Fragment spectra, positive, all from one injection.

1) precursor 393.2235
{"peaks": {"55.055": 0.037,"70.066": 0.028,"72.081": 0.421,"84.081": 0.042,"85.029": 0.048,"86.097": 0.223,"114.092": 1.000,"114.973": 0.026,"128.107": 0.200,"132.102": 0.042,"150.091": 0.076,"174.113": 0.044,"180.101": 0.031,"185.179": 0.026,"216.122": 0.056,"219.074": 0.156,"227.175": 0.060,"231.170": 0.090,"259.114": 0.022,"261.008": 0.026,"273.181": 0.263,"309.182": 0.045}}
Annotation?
Ion C17H33N2O8+, likely [M+H]+ of C17H32N2O8; structure open. This scan alone may not settle the call. Retention 2.0 min.
Fragment ions: m/z 309.182 C16H25N2O4+ loss of CH8O4 | m/z 273.181 C13H25N2O4+ | m/z 231.170 C11H23N2O3+ | m/z 174.113 C8H16NO3+ | m/z 150.091 C9H12NO+ | m/z 132.102 C6H14NO2+ | m/z 128.107 C7H14NO+ | m/z 114.092 C6H12NO+ | m/z 86.097 C5H12N+ | m/z 85.029 C4H5O2+ | m/z 84.081 C5H10N+ | m/z 72.081 C4H10N+

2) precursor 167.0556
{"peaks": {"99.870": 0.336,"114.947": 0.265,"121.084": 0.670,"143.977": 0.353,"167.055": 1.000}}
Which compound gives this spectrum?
Reads as inorganic or metal-containing ion. This scan alone may not settle the call. Retention 2.1 min.

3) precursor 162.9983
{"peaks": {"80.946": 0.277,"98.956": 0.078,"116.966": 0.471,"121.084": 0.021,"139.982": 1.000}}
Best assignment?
Reads as inorganic or metal-containing ion. Retention 2.1 min.

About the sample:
The study covers: Botrytis cinerea, Bacillus subtilis
MS platform: Q Exactive HF
Study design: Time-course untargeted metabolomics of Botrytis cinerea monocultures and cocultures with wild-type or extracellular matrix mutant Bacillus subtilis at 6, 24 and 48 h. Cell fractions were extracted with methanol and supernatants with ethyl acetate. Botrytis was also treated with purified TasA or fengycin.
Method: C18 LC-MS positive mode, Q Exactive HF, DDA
Dataset: Botrytis-Bacillus - Interaction
Accession: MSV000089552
